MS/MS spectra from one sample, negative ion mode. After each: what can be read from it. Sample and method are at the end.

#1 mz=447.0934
59.0125 / 783
69.0335 / 19
71.0125 / 78
73.0284 / 20
83.0128 / 16
85.0284 / 27
89.0233 / 36
101.0232 / 55
113.0235 / 28
119.0341 / 16
125.0237 / 26
161.0451 / 54 [C6H9O5-]
168.0060 / 19
169.0135 / 21
190.0268 / 22
203.0343 / 152 [C11H7O4-]
227.0346 / 148 [C13H7O4-]
229.0502 / 273 [C13H9O4-]
243.0296 / 70 [C13H7O5-]
255.0304 / 51
270.9883 / 90
271.0977 / 36 [C16H15O4-]
271.9954 / 18
284.0333 / 52
285.0411 / 48 [C15H9O6-]
298.9841 / 43
299.0921 / 162 [C17H15O5-]
314.0073 / 44
315.0518 / 23
327.0872 / 72 [C18H15O6-]
359.1146 / 35 [C19H19O7- (loss of C2O4)]
387.2023 / 64
403.1034 / 410 [C20H19O9- (loss of CO2)]
404.1084 / 34
447.0947 / 1000 [C21H19O11- (precursor)]
Best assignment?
C21H19O11-; most likely C21H20O11 as [M-H]-. No structure assigned. Confidence 0.78. Energy setting: 27.5.

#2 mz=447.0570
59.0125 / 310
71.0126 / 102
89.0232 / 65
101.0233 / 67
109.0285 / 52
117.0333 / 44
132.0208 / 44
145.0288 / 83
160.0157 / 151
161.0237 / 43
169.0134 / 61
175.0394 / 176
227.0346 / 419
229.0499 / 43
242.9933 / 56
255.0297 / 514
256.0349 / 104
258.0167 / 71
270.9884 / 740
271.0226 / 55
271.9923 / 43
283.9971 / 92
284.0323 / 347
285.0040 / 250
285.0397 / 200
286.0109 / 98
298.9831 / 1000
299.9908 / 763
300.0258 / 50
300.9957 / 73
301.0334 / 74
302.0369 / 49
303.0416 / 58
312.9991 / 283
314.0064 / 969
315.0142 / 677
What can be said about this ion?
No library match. No formula scored well. Mass differences fit C5H8O4 to 315.0142, C6H10O5 to 285.0040. Energy setting: 27.5.

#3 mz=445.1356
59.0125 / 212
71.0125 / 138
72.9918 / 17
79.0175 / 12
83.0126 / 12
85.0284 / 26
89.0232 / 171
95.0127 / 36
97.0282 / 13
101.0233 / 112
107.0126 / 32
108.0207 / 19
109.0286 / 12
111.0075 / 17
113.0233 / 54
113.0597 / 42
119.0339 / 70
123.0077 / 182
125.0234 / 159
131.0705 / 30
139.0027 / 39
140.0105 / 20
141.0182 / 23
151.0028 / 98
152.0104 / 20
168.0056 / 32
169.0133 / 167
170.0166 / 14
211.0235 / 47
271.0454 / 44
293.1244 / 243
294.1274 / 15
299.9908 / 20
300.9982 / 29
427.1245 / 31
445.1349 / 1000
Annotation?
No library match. No formula scored well. Mass differences fit H2O to 427.1245. Fragments with one fitting formula: 108.0207 C4H2N3O-. Energy setting: 27.5.

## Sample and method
Study organism: Triadica sebifera
MS platform: Q Exactive
Data set: Reference metabolome of Triadica sebifera, several tissues, redundant spectra removed
